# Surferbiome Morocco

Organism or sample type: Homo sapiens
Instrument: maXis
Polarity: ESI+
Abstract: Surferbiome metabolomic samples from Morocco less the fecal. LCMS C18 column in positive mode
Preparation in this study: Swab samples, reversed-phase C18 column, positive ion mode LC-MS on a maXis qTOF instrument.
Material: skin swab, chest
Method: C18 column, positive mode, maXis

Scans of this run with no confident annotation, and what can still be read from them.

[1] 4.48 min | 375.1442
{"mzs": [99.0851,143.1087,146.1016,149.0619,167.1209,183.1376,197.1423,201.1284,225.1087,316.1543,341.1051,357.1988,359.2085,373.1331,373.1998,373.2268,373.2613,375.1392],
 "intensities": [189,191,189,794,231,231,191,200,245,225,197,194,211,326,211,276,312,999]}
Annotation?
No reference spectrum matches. Formula: undetermined. Fragments with one fitting formula: 167.1209 C9H15N2O+.

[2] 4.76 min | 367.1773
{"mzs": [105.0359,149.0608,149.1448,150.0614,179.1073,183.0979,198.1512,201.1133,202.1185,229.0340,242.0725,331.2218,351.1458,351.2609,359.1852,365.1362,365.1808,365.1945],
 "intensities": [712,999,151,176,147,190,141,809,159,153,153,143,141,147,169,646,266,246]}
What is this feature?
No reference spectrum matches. Formula: undetermined.

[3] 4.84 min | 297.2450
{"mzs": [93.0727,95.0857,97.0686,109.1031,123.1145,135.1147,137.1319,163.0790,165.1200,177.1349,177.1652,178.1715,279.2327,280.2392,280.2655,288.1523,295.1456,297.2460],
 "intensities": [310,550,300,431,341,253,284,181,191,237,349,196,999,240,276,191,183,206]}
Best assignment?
The ion is C18H33O3+. Some main peaks are unassigned, so the spectrum may be mixed.

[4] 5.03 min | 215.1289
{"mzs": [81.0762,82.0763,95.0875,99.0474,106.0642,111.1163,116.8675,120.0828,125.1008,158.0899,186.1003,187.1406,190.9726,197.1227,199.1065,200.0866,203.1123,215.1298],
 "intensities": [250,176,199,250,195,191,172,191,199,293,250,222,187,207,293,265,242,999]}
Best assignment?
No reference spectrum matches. Formula: undetermined. Fragments with one fitting formula: 111.1163 C8H15+, 95.0875 C7H11+.

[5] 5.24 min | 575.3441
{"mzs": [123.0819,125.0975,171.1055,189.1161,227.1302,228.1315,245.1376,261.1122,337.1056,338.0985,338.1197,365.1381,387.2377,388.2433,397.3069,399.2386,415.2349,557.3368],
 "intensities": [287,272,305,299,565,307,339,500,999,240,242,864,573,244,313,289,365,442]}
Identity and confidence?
Best ion formula, uncertain: C29H51O11+. This scan alone may not settle the call.

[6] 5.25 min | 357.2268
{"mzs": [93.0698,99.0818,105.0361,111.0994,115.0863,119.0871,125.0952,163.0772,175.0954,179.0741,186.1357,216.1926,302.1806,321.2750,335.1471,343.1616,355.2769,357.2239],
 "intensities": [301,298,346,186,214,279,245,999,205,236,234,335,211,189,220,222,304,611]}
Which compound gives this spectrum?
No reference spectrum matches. Formula: undetermined. Fragments with one fitting formula: 119.0871 C9H11+, 115.0863 C5H11N2O+.

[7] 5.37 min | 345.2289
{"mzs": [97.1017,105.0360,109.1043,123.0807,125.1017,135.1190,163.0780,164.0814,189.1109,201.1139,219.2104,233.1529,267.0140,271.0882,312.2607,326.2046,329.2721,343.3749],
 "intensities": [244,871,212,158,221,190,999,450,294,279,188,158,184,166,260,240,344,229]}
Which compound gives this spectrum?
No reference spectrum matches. Formula: undetermined. Fragments with one fitting formula: 135.1190 C10H15+, 97.1017 C7H13+.

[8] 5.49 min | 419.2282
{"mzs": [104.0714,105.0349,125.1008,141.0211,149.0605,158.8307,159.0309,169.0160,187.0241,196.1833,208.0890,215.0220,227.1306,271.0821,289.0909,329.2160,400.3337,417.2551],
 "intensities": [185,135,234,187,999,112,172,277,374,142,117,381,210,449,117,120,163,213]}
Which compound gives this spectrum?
C20H35O9+; most likely C20H34O9 as [M+H]+. No structure assigned. Class: Carboxylic acids and derivatives. This scan alone may not settle the call. (p = 0.87).
Assigned peaks: 227.1306 C12H19O4+; 215.0220 C8H7O7+; 187.0241 C7H7O6+; 169.0160 C7H5O5+; 159.0309 C6H7O5+; 149.0605 C9H9O2+; 141.0211 C6H5O4+; 105.0349 C7H5O+

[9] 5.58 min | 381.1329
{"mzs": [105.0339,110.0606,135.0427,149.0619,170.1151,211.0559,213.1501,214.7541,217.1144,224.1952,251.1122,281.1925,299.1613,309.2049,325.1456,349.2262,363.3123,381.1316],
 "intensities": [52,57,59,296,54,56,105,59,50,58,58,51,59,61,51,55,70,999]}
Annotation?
Tentatively Triethylene glycol dibenzoate, O=C(OCCOCCOCCOC(=O)c1ccccc1)c1ccccc1 (C20H22O6, [M+Na]+).

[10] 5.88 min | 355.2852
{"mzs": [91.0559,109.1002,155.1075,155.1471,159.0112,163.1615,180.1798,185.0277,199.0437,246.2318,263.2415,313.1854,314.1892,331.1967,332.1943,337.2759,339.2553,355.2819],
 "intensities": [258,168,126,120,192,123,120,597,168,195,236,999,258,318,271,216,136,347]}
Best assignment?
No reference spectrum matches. Formula: undetermined. Mass differences fit H2O to 337.2759.

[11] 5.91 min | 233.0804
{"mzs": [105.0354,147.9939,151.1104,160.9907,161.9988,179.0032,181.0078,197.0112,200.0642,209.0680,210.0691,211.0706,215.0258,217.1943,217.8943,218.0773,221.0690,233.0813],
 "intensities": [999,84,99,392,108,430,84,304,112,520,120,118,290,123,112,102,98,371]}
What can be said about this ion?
Best ion formula, uncertain: C11H14NaO4+. The call may need more than this one scan. Some main peaks are unassigned, so the spectrum may be mixed.

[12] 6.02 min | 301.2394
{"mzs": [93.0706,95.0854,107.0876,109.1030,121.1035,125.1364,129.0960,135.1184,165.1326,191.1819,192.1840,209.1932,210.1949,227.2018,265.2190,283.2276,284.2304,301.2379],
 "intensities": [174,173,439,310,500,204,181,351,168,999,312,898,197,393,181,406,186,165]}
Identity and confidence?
C17H33O4+; most likely C17H32O4 as [M+H]+. No structure assigned. Class: Glycerolipids. (p = 0.80).
Assigned peaks: 301.2379 C17H33O4+ (precursor); 283.2276 C17H31O3+ (H2O lost); 265.2190 C17H29O2+ (2 H2O lost); 227.2018 C14H27O2+ (C3H6O2 lost); 209.1932 C14H25O+ (C3H8O3 lost); 191.1819 C14H23+; 135.1184 C10H15+; 121.1035 C9H13+; 109.1030 C8H13+; 107.0876 C8H11+; 95.0854 C7H11+; 93.0706 C7H9+

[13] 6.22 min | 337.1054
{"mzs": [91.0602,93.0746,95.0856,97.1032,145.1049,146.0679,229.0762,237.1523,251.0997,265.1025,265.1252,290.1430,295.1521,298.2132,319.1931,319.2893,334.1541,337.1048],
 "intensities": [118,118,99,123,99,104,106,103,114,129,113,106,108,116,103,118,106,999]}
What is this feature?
The ion is C18H18NaO5+. Another ion of the same compound would help confirm this.

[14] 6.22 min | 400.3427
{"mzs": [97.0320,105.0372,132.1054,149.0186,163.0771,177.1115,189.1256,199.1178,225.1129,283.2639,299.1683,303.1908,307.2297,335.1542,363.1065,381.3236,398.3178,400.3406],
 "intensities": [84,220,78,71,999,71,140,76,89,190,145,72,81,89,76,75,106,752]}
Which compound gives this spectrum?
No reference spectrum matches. Formula: undetermined.

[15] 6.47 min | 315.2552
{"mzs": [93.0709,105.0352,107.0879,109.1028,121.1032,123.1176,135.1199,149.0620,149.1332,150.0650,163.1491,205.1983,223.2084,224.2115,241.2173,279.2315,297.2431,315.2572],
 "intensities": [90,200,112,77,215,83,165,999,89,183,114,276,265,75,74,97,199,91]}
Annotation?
The ion is C18H35O4+. (p = 1.00).
Assigned peaks: 315.2572 C18H35O4+ (precursor); 297.2431 C18H33O3+ (H2O lost); 279.2315 C18H31O2+ (2 H2O lost); 241.2173 C15H29O2+ (C3H6O2 lost); 223.2084 C15H27O+ (C3H8O3 lost); 205.1983 C15H25+; 163.1491 C12H19+; 149.1332 C11H17+; 123.1176 C9H15+; 121.1032 C9H13+; 109.1028 C8H13+; 107.0879 C8H11+; 105.0352 C7H5O+; 93.0709 C7H9+

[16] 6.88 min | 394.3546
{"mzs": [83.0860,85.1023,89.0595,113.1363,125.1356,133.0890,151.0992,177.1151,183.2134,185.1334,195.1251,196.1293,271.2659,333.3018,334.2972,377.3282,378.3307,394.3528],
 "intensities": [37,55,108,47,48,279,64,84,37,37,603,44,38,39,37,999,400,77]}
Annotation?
C21H48NO5+; most likely C21H44O5 as [M+NH4]+. No structure assigned. Class: Organooxygen compounds. (p = 0.89).
Possible structures for C21H44O5 [M+NH4]+ (probability): 2-[2-[2-(2-tridecoxyethoxy)ethoxy]ethoxy]ethanol, CCCCCCCCCCCCCOCCOCCOCCOCCO: 25%; 2-[2-[2-[2-(11-methyldodecoxy)ethoxy]ethoxy]ethoxy]ethanol, CC(C)CCCCCCCCCCOCCOCCOCCOCCO: 3%; something else: 72%
Assigned peaks: 394.3528 C21H48NO5+ (precursor); 377.3282 C21H45O5+ (NH3 lost); 195.1251 C8H19O5+; 151.0992 C6H15O4+; 85.1023 C6H13+

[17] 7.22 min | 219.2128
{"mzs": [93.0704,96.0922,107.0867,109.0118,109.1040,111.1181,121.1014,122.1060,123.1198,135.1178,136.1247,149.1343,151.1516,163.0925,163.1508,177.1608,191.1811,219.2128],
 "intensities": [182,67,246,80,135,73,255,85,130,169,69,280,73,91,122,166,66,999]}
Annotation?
The ion is C16H27+.

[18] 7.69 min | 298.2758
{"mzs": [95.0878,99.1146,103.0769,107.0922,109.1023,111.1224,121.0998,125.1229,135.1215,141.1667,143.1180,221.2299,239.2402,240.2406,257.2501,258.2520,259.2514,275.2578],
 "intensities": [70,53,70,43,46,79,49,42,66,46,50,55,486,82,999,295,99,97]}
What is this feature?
Best ion formula, uncertain: C18H36NO2+. This scan alone may not settle the call. (p = 0.83).
Assigned peaks: 257.2501 C16H33O2+ (C2H3N lost); 239.2402 C16H31O+ (C2H5NO lost); 221.2299 C16H29+ (C2H7NO2 lost); 141.1667 C10H21+; 109.1023 C8H13+; 103.0769 C5H11O2+; 95.0878 C7H11+

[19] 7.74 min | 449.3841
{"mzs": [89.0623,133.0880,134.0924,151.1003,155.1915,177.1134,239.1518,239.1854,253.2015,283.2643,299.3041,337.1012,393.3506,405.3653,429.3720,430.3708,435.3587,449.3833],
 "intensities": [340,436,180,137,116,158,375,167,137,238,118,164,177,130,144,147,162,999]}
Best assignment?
Best ion formula, uncertain: C25H53O6+. Another ion of the same compound would help confirm this.

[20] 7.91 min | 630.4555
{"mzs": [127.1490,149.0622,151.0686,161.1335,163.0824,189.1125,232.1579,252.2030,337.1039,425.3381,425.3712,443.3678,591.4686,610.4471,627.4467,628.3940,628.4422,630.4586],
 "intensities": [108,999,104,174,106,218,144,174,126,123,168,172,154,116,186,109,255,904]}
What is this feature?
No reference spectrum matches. Formula: undetermined. Mass differences fit HF to 610.4471. Fragments with one fitting formula: 127.1490 C9H19+.

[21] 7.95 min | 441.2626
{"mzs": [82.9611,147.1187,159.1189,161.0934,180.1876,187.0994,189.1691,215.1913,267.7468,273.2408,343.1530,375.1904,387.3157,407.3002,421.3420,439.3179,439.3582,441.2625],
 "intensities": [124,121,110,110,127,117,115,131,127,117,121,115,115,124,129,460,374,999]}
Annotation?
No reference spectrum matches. Formula: undetermined. Fragments with one fitting formula: 159.1189 C12H15+, 147.1187 C11H15+.

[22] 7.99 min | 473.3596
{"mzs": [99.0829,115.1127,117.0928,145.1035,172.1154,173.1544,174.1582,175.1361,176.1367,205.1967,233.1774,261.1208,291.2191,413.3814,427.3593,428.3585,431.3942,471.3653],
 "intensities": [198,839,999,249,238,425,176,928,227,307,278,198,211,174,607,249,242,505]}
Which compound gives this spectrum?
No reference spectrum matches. Tentative formulas, best first: C25H49N2O6+ (score 0.09, explains 71%). Fragments with one fitting formula: 99.0829 C6H11O+.

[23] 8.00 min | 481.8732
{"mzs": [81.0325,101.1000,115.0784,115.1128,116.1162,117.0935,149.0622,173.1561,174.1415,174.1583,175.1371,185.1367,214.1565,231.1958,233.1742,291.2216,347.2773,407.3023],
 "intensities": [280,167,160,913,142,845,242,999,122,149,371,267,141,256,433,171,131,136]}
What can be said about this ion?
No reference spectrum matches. Formula: undetermined. Fragments with one fitting formula: 117.0935 C6H13O2+.

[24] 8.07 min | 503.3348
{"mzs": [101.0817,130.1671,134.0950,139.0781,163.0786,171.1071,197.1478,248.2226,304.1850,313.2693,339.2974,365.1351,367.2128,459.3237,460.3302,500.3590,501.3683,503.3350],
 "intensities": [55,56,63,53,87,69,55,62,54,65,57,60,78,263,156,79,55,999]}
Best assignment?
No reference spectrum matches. Formula: undetermined. Mass differences fit HNCO to 460.3302. Fragments with one fitting formula: 101.0817 C3H9N4+.

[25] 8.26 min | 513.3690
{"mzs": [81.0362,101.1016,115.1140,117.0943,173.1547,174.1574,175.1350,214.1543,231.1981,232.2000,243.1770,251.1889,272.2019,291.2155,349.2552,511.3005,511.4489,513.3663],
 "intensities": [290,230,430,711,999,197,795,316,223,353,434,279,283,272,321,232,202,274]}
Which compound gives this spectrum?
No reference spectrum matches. Formula: undetermined.

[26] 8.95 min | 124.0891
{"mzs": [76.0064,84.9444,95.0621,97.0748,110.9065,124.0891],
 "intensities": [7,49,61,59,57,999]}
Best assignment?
Best ion formula, uncertain: C6H10N3+. May be an in-source fragment.
